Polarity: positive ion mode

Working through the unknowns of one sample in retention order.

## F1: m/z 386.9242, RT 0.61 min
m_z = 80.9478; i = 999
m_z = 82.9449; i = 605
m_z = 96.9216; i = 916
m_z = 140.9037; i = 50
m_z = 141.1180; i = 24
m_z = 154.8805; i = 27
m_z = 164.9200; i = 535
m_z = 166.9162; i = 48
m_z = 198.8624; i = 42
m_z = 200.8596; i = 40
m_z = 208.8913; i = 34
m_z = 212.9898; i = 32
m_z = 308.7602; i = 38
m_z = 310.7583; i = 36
Reads as inorganic or metal-containing ion.

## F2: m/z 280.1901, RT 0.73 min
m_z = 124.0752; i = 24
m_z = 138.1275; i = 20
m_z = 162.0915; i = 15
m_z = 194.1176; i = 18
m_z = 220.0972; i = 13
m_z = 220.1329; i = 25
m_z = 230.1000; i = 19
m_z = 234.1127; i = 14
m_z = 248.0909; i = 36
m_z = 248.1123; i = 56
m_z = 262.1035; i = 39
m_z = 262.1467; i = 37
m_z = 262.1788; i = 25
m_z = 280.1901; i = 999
By mass alone: 138.1275 C9H16N+. Formula: undetermined. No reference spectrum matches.

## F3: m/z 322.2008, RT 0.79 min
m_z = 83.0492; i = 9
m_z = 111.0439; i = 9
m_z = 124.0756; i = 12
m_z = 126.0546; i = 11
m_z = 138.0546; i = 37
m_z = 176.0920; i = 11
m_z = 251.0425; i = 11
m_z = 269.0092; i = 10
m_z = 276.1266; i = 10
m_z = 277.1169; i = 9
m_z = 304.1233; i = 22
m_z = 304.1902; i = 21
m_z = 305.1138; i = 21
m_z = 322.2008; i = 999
By mass alone: 138.0546 C7H8NO2+, 126.0546 C6H8NO2+, 124.0756 C7H10NO+, 111.0439 C6H7O2+, 83.0492 C5H7O+. Formula: undetermined. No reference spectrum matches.

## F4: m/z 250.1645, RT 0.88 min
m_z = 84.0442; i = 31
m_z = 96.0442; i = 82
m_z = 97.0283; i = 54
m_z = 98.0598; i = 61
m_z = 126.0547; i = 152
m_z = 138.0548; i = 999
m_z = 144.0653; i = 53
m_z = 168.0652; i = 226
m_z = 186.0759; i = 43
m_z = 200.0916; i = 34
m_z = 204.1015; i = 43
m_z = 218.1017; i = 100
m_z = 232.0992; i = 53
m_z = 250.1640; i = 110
Formula: undetermined. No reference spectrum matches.

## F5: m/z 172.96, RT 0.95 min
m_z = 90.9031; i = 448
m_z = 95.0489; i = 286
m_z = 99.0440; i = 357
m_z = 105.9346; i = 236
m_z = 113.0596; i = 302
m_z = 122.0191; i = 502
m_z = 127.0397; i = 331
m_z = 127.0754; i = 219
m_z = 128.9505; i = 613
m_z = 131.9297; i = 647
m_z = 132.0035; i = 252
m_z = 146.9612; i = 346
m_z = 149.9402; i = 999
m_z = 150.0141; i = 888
Formula: undetermined. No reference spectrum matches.

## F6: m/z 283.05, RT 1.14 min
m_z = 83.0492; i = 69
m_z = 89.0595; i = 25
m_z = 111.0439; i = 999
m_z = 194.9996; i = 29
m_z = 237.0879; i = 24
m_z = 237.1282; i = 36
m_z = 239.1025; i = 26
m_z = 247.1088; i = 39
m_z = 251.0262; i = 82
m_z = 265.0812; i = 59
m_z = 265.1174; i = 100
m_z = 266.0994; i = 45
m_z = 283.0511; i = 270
By mass alone: 111.0439 C6H7O2+, 83.0492 C5H7O+. Formula: undetermined. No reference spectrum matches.

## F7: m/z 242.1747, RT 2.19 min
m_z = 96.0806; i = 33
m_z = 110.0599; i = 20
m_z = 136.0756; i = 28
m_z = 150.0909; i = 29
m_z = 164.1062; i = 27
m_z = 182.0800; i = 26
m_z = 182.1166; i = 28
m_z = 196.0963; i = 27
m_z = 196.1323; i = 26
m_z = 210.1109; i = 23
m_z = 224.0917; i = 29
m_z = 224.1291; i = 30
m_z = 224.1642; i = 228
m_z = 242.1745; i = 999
By mass alone: 110.0599 C6H8NO+, 96.0806 C6H10N+. Formula: undetermined. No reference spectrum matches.

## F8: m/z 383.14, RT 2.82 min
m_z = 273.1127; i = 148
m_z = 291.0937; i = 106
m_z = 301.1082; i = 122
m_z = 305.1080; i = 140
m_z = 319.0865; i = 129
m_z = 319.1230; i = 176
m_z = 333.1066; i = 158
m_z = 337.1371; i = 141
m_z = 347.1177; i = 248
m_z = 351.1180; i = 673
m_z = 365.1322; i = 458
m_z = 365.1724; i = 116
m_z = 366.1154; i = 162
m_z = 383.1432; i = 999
Probably not a sample metabolite as such: calcium adduct ion, CaC12H29N3O6S+.

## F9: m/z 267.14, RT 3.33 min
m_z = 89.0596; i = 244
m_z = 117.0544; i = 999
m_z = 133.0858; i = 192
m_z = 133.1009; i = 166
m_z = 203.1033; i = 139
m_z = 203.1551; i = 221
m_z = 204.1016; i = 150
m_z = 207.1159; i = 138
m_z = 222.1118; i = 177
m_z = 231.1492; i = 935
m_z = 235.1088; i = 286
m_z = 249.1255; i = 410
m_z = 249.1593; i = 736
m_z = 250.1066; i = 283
By mass alone: 133.1009 C10H13+, 89.0596 C4H9O2+. Commonly read as 89.0596 (polyethylene glycol unit), though other structures fit. Formula: undetermined. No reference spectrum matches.

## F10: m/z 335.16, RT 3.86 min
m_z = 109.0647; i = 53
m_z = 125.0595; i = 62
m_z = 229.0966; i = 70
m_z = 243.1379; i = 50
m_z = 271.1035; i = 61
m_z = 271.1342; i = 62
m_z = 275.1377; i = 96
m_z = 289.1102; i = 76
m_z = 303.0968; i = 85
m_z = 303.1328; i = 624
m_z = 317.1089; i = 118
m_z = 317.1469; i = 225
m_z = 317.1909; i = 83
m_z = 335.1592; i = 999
By mass alone: 125.0595 C7H9O2+, 109.0647 C7H9O+. Formula: undetermined. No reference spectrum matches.

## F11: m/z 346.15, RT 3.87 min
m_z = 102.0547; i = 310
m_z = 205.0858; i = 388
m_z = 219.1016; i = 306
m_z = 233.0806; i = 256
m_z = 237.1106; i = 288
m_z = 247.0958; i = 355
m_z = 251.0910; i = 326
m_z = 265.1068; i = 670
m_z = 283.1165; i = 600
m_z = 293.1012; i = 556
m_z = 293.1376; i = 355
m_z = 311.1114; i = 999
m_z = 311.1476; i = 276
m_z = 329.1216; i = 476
By mass alone: 102.0547 C4H8NO2+. Formula: undetermined. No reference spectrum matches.

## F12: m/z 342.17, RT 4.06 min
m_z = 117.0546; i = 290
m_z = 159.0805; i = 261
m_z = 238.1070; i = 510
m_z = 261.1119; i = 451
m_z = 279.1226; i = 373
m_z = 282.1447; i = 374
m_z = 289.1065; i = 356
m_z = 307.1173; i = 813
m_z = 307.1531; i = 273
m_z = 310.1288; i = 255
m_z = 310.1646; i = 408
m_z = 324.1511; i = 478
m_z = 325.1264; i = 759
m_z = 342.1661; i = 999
By mass alone: 117.0546 C5H9O3+. Formula: undetermined. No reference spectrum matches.

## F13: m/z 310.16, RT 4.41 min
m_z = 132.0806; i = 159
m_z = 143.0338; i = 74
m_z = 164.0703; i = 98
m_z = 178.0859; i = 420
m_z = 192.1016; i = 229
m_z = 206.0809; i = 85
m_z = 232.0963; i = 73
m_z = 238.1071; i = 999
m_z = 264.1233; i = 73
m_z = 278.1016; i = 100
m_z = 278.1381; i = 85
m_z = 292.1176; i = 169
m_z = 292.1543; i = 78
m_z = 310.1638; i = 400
Probably not a sample metabolite as such: calcium adduct ion, CaC11H30N2O3S+.

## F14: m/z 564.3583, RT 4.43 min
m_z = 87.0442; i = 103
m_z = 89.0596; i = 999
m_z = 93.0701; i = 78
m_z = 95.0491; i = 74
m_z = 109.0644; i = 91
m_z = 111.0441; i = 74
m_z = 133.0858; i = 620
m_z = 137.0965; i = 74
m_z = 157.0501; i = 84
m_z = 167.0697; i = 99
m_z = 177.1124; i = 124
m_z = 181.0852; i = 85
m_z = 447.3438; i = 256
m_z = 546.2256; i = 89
By mass alone: 137.0965 C9H13O+, 133.0858 C6H13O3+, 111.0441 C6H7O2+, 109.0644 C7H9O+, 95.0491 C6H7O+, 93.0701 C7H9+, 89.0596 C4H9O2+, 87.0442 C4H7O2+. Commonly read as 133.0858 (polyethylene glycol unit), 89.0596 (polyethylene glycol unit), though other structures fit. Formula: undetermined. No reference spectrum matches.

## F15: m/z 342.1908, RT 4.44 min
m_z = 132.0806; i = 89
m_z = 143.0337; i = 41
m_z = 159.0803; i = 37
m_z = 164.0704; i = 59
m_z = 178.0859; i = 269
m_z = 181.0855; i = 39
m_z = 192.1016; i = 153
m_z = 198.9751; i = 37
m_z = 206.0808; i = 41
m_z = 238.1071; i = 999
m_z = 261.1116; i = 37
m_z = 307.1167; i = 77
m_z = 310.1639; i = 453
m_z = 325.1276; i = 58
By mass alone: 132.0806 C9H10N+. Formula: undetermined. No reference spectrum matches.

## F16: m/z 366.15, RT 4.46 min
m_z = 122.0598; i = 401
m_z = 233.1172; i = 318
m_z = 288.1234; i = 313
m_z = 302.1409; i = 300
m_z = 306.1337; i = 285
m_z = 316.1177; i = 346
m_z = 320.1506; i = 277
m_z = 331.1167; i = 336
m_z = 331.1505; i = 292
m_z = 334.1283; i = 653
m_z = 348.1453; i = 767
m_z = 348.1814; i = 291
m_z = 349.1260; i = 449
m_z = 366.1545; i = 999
By mass alone: 122.0598 C7H8NO+. Formula: undetermined. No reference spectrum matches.

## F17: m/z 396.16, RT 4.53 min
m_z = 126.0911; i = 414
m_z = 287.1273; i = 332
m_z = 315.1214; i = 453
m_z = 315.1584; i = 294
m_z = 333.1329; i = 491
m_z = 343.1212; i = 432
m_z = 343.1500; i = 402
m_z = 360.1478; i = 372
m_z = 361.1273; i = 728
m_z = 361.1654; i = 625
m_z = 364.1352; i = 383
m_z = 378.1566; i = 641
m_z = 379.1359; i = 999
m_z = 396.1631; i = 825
Reads as metal adduct ion.

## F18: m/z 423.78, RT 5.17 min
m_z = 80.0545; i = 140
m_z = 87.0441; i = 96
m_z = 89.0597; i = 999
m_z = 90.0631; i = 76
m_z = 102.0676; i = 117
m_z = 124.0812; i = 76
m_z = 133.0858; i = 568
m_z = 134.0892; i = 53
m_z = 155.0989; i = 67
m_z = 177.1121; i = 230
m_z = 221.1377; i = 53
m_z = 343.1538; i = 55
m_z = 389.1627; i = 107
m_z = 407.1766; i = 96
By mass alone: 133.0858 C6H13O3+, 89.0597 C4H9O2+, 87.0441 C4H7O2+. Commonly read as 133.0858 (polyethylene glycol unit), 89.0597 (polyethylene glycol unit), though other structures fit. Formula: undetermined. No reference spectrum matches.

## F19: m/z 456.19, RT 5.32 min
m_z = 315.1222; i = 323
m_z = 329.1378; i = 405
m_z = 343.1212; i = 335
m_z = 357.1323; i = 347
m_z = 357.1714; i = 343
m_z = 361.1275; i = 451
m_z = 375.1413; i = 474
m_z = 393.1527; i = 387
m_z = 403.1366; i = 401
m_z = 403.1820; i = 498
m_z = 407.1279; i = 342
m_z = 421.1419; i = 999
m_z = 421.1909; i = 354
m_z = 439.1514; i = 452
Formula: undetermined. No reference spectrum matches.

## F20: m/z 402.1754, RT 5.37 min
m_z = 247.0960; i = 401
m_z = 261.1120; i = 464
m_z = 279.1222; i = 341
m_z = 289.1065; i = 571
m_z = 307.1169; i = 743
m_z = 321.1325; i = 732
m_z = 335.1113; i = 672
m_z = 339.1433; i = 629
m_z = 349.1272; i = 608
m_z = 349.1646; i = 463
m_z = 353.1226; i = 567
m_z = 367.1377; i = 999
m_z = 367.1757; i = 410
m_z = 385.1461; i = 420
Formula: undetermined. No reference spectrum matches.

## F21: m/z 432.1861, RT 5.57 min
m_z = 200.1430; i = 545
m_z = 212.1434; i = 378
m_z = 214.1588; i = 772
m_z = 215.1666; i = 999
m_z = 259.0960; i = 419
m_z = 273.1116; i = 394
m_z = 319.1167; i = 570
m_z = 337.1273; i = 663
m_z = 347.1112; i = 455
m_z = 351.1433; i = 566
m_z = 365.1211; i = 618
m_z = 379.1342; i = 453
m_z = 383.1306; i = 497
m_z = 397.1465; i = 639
Formula: undetermined. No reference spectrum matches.

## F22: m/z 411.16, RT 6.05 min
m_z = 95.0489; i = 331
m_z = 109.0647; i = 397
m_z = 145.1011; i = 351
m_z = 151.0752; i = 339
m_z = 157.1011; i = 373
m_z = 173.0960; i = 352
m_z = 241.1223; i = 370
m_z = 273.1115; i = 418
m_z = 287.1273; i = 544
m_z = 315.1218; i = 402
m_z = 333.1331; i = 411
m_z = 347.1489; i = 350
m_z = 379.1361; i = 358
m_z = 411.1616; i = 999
Probably not a sample metabolite as such: calcium adduct ion, CaC15H33NO7S+.

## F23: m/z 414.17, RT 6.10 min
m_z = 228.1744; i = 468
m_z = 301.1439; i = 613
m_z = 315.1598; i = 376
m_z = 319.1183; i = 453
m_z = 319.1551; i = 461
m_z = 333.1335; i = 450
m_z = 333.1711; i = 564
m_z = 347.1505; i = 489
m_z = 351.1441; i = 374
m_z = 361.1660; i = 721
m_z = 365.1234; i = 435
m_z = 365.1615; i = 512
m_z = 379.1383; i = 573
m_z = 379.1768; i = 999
Reads as metal adduct ion.

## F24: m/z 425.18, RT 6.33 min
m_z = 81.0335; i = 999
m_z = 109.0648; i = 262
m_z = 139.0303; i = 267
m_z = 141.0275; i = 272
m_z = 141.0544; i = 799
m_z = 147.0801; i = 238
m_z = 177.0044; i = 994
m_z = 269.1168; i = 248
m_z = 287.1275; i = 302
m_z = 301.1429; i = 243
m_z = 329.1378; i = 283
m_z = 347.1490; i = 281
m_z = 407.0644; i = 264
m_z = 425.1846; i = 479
By mass alone: 141.0544 C7H9O3+, 109.0648 C7H9O+, 81.0335 C5H5O+. Formula: undetermined. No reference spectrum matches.

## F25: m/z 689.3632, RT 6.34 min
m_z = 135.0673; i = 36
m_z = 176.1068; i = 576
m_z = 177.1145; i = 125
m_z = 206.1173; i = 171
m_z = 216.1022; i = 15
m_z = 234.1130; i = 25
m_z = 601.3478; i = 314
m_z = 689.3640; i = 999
Formula: undetermined. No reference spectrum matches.

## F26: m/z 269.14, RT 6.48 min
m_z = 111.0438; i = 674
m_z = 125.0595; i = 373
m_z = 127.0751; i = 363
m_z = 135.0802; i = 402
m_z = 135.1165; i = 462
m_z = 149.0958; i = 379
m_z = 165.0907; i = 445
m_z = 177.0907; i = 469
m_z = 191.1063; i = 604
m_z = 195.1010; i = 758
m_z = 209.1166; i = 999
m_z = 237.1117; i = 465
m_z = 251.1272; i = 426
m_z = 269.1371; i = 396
By mass alone: 149.0958 C10H13O+, 135.1165 C10H15+, 135.0802 C9H11O+, 127.0751 C7H11O2+, 125.0595 C7H9O2+, 111.0438 C6H7O2+. Formula: undetermined. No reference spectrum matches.

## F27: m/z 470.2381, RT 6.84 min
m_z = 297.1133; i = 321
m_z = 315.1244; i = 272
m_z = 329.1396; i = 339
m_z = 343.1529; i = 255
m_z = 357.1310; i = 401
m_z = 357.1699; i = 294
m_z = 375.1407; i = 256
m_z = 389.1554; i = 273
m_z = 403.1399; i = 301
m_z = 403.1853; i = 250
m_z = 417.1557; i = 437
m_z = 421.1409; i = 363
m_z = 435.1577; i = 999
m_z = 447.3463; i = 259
Formula: undetermined. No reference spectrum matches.

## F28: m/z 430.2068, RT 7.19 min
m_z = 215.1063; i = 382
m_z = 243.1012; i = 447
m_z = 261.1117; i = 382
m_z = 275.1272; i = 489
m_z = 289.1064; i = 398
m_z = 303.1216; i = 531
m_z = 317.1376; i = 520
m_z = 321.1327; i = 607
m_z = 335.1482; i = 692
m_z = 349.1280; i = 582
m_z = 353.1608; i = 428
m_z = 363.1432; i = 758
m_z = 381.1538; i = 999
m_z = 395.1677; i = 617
Formula: undetermined. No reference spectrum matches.

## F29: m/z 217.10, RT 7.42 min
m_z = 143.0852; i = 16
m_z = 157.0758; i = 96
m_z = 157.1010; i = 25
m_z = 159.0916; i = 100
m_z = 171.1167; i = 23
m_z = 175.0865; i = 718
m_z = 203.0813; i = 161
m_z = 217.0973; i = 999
Formula: undetermined. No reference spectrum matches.
